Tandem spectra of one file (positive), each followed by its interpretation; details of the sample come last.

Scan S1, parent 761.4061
439.230 100
401.230 56 C22H34NaO5+
345.166 48 C18H26NaO5+
440.234 27
247.166 14 C14H24NaO2+
346.168 10
383.182 8 C21H28NaO5+
402.234 7
441.236 4
Tentatively CC1OC(OC2C(OC3CCC4(C)C(=CCC5C4CCC4(C)C5CC5OC6(CCC(CO)CO6)C(C)C54)C3)OC(CO)C(O)C2O)C(O)C(O)C1O or a related isomer (C39H62O13, [M+Na]+). Another ion of the same compound would help confirm this. Eluted at 4.7 min.

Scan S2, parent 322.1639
322.164 100 C17H24NO5+ precursor
81.070 26 C6H9+
163.111 24 C11H15O+ loss of C6H9NO4
123.044 23 C7H7O2+ loss of C10H17NO3
167.034 22 C8H7O4+ loss of C9H17NO
181.122 22 C11H17O2+ loss of C6H7NO3
195.028 21 C9H7O5+ loss of C8H17N
303.158 21
95.085 20 C7H11+
123.080 19 C8H11O+ loss of C9H13NO4
285.148 18
267.137 14
99.080 11 C6H11O+
304.158 11
Likely formula C17H23NO5 ([M+H]+, ion C17H24NO5+). This scan alone may not settle the call. Eluted at 4.1 min.

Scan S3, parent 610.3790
194.117 100 C11H16NO2+
610.380 61 C30H52N5O8+ precursor
479.285 36 C24H39N4O6+ loss of C6H13NO2
155.081 32 C7H11N2O2+
451.291 32 C23H39N4O5+ loss of C7H13NO3
100.112 29 C6H14N+
592.370 25 C30H50N5O7+ loss of H2O
469.301 24 C23H41N4O6+ loss of C7H11NO2
173.092 23 C7H13N2O3+
497.296 21 C24H41N4O7+ loss of C6H11NO
366.202 17 C18H28N3O5+
86.096 16 C5H12N+
465.269 16 C23H37N4O6+ loss of C7H15NO2
130.050 14 C5H8NO3+
[M+H]+ of C30H51N5O8; probably Destruxin C, CCC(C)C1NC(=O)C2CCCN2C(=O)C(CC(C)CO)OC(=O)CCNC(=O)C(C)N(C)C(=O)C(C(C)C)N(C)C1=O or a near isomer. Eluted at 5.1 min.

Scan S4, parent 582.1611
70.065 100
194.117 40 C11H16NO2+
411.190 35
485.122 30 C28H21O8+ loss of CH7NO4
195.121 26
529.112 19 C29H21O10+ loss of 2 H2O + NH3
553.378 19
454.309 18
157.097 14
482.304 12
58.065 12
440.294 12
212.128 8 C11H18NO3+
468.285 8
Tentative composition C29H28NO12+. This scan alone may not settle the call. Eluted at 5.1 min.

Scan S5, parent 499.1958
95.049 100 C6H7O+
338.168 72
165.066 35 C8H9N2O2+
481.195 31
67.054 28 C5H7+
195.076 28 C9H11N2O3+
225.084 22
223.071 16 C10H11N2O4+
233.117 11 C14H17O3+
207.074 10
439.149 9
140.032 8
177.066 8 C9H9N2O2+
132.057 8
Tentative composition C28H27N4O5+. This scan alone may not settle the call. Eluted at 4.4 min.

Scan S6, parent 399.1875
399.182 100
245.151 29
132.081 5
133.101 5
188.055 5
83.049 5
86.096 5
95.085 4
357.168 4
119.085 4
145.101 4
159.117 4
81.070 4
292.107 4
Low-mass fragments fit 159.117 C12H15+, 145.101 C11H13+, 133.101 C10H13+, 132.081 C9H10N+, 119.085 C9H11+, 95.085 C7H11+, 86.096 C5H12N+, 83.049 C5H7O+, 81.070 C6H9+. Eluted at 4.7 min.

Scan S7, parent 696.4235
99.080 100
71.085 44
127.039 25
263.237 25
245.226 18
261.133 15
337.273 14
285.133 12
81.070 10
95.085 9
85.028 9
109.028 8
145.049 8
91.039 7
Low-mass fragments fit 145.049 C6H9O4+, 127.039 C6H7O3+, 109.028 C6H5O2+, 99.080 C6H11O+, 95.085 C7H11+, 91.039 C3H7O3+, 85.028 C4H5O2+, 81.070 C6H9+, 71.085 C5H11+. Candidate ion formulas, none certain: C44H58NO6+ 0.26; C37H63NO9P+ 0.20. Eluted at 6.2 min.

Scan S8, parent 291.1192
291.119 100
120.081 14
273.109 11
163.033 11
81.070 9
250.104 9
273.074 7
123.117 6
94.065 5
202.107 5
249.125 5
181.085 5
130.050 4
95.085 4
Losses from the precursor: H2O to 273.109. Low-mass fragments fit 130.050 C5H8NO3+, 123.117 C9H15+, 95.085 C7H11+, 94.065 C6H8N+, 81.070 C6H9+. Eluted at 3.0 min.

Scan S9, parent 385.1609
245.151 100 C14H22NaO2+ loss of C6H4O4
303.158 65 C18H23O4+ loss of C2H3NaO2
95.049 53 C6H7O+
385.158 36 C20H26NaO6+ precursor
343.162 35
191.070 18 C11H11O3+ loss of C9H15NaO3
191.106 11 C12H15O2+ loss of C8H11NaO4
235.096 11 C13H15O4+ loss of C7H11NaO2
344.165 9
246.154 9
67.054 8 C5H7+
255.076 8
107.085 7 C8H11+
163.036 7 C7H8NaO3+
Tentative composition C20H26NaO6+. Eluted at 4.3 min.

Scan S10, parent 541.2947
207.099 100 C10H16NaO3+
177.088 90 C9H14NaO2+
283.151 66 C13H24NaO5+
195.099 21 C9H16NaO3+
301.161 17 C13H26NaO6+
165.088 15 C8H14NaO2+
134.096 14
253.140 5 C12H22NaO4+
315.177 5 C14H28NaO6+
269.135 4 C12H22NaO5+
284.153 4
208.102 4
Tentative composition C26H46NaO10+. This scan alone may not settle the call. Eluted at 4.2 min.

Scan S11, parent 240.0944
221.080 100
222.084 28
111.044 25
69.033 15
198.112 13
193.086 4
Likely formula C12H14O5 ([M+H]+, ion C12H15O5+). The selected precursor is its M+1 isotope peak. Eluted at 3.4 min.

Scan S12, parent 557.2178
557.218 100 C24H38NaO13+ precursor
281.099 51 C12H18NaO6+
195.062 32 C8H12NaO4+
367.135 27 C16H24NaO8+ loss of C8H14O5
299.109 25 C12H20NaO7+
385.144 15
213.073 14 C8H14NaO5+
453.172 12 C20H30NaO10+ loss of C4H8O3
307.059 11
471.182 10 C20H32NaO11+ loss of C4H6O2
100.112 10
453.312 5
282.103 4
212.127 4
Likely CC(O)CC(=O)OC(C)CC(=O)OC(C)CC(=O)OC(C)CC(=O)OC(C)CC(=O)OC(C)CC(=O)O (C24H38O13, [M+Na]+). Eluted at 4.9 min.
Possible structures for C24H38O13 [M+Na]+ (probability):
CC(O)CC(=O)OC(C)CC(=O)OC(C)CC(=O)OC(C)CC(=O)OC(C)CC(=O)OC(C)CC(=O)O 77%
none of these 23%

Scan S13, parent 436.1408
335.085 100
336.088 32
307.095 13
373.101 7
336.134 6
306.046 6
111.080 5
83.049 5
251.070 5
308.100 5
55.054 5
Low-mass fragments fit 111.080 C7H11O+, 83.049 C5H7O+. Eluted at 6.6 min.

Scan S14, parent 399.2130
399.212 100 C22H32NaO5+ precursor
188.055 38
229.195 34 C17H25+ loss of C5H7NaO5
170.044 32
190.086 25
173.132 21 C13H17+
152.034 21
102.055 18
159.117 17 C12H15+
84.044 15
81.070 14 C6H9+
237.164 14 C18H21+ loss of C4H11NaO5
95.085 13 C7H11+
225.163 13 C17H21+ loss of C5H11NaO5
Likely formula C22H32O5 ([M+Na]+, ion C22H32NaO5+). This scan alone may not settle the call. Eluted at 5.3 min.

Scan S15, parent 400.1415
337.159 100
123.080 74 C8H11O+
95.085 47 C7H11+
261.146 42
81.070 36 C6H9+
291.122 35 C16H19O5+ loss of C2H7NO2S
259.130 33
241.118 29
273.112 28 C16H17O4+ loss of C2H9NO3S
86.096 26
243.135 25
383.115 24 C18H23O7S+ loss of NH3
338.162 23
93.070 23 C7H9+
The ion is C18H26NO7S+. This scan alone may not settle the call. Eluted at 4.1 min.

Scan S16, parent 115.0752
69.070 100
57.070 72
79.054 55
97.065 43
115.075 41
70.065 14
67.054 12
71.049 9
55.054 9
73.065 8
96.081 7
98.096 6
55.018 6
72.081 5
Losses from the precursor: H2O to 97.065, 2 H2O to 79.054, CH2O2 to 69.070. Low-mass fragments fit 97.065 C6H9O+, 73.065 C4H9O+, 71.049 C4H7O+, 70.065 C4H8N+, 69.070 C5H9+, 67.054 C5H7+, 57.070 C4H9+, 55.054 C4H7+, 55.018 C3H3O+. Eluted at 2.6 min.

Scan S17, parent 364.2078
364.209 100 C18H31NNaO5+ precursor
109.101 11 C8H13+
81.070 7 C6H9+
347.221 7
123.044 7 C7H7O2+
187.148 6 C14H19+ loss of C4H12NNaO5
119.085 6 C9H11+
95.085 6 C7H11+
147.117 6 C11H15+
145.101 6 C11H13+
329.211 6
107.085 6 C8H11+
121.101 6 C9H13+
345.205 5
Tentative composition C18H31NNaO5+. This scan alone may not settle the call. Eluted at 5.1 min.

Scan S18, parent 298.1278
208.096 100 C11H14NO3+ loss of C3H6O3
176.070 40 C10H10NO2+ loss of C4H10O4
252.068 34
148.039 24 C8H6NO2+ loss of C6H14O4
81.070 17 C6H9+
237.106 17
192.065 17 C10H10NO3+ loss of C4H10O3
279.232 15
95.085 15 C7H11+
206.063 13
205.082 13
280.117 13 C14H18NO5+ loss of H2O
71.086 13 C5H11+
87.044 13 C4H7O2+
Tentative composition C14H20NO6+. Eluted at 2.6 min.

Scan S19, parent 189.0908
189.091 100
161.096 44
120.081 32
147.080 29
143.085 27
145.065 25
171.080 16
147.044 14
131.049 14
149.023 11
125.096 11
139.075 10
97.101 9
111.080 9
Losses from the precursor: H2O to 171.080, CO to 161.096, C2H2O to 147.080, CH2O2 to 143.085. Low-mass fragments fit 143.085 C11H11+, 125.096 C8H13O+, 120.081 C8H10N+, 111.080 C7H11O+. Eluted at 2.5 min.

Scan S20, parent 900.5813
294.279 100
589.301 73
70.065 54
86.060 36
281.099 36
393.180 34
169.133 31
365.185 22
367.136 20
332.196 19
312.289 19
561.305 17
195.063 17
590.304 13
Low-mass fragments fit 169.133 C9H17N2O+, 86.060 C4H8NO+, 70.065 C4H8N+. Eluted at 6.2 min.

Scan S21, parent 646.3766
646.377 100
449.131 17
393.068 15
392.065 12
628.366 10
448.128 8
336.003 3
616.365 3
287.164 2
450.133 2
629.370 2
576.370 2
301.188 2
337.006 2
Likely formula C31H53N5O8 ([M+Na]+, ion C31H53N5NaO8+). Eluted at 5.3 min.

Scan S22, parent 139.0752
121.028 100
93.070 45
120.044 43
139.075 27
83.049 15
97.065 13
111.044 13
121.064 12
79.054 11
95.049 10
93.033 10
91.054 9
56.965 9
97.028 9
The ion is C8H11O2+. Eluted at 2.4 min.

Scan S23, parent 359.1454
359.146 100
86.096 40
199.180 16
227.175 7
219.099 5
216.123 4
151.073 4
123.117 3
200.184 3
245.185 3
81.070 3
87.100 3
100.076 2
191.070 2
Low-mass fragments fit 123.117 C9H15+, 100.076 C5H10NO+, 86.096 C5H12N+, 81.070 C6H9+. Candidate ion formulas, none certain: C16H27N2O3S2+ 0.09. Eluted at 3.5 min.

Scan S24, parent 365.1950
183.101 100 C10H15O3+ loss of C10H14O3
165.100 9
123.044 8 C7H7O2+
211.105 6
184.105 6
329.211 6
165.088 6
151.072 4
166.083 4
347.219 4
Tentative composition C20H29O6+. Eluted at 2.9 min.

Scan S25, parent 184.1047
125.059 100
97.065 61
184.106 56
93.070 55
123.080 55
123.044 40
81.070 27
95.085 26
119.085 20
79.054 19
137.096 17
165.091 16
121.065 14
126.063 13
Likely formula C10H14O3 ([M+H]+, ion C10H15O3+). The selected precursor is its M+1 isotope peak. Eluted at 2.6 min.

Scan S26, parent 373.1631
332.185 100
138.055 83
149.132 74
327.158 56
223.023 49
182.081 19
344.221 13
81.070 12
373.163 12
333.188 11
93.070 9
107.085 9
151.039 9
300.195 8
Tentative composition C21H25O6+. This scan alone may not settle the call. Some main peaks are unassigned, so the spectrum may be mixed. Eluted at 5.4 min.

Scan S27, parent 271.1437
271.144 100 C16H19N2O2+ precursor
214.073 27 C12H10N2O2+•
215.080 5
Likely Quinolactacin A, CCC(C)C1N=C(O)c2c1n(C)c1ccccc1c2=O (C16H18N2O2, [M+H]+). Eluted at 3.5 min.
Possible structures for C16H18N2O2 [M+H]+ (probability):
Quinolactacin A, CCC(C)C1N=C(O)c2c1n(C)c1ccccc1c2=O 89%
Quinolactacin E, CC(C)CC1NC(=O)c2c1n(C)c1ccccc1c2=O 3%
none of these 8%

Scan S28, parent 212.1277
212.128 100 C11H18NO3+ precursor
180.102 51 C10H14NO2+ loss of CH4O
195.065 26
152.107 12 C9H14NO+ loss of C2H4O2
57.070 9 C4H9+ loss of C7H9NO3
167.106 7 C10H15O2+ loss of CH3NO
195.092 6
156.065 5 C7H10NO3+ loss of C4H8
185.117 5 C10H17O3+ loss of HCN
153.054 5 C8H9O3+ loss of C3H9N
170.081 4 C8H12NO3+ loss of C3H6
135.044 4 C8H7O2+ loss of C3H11NO
86.096 3 C5H12N+ loss of C6H6O3
140.034 3 C6H6NO3+ loss of C5H12
Likely formula C11H17NO3 ([M+H]+, ion C11H18NO3+). Eluted at 2.9 min.

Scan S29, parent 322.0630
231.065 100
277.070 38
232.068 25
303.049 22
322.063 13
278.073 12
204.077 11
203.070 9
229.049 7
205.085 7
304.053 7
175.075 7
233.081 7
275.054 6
Likely formula C15H12O8 ([M+H]+, ion C15H13O8+). The selected precursor is its M+1 isotope peak. Eluted at 3.8 min.

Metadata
Instrument: Q Exactive
Study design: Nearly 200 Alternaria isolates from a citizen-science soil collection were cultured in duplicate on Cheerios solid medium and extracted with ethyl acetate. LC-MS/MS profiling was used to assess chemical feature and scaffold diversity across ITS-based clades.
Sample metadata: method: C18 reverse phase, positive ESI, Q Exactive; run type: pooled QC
Data set: Chemical and Genetic Fungal Diversity
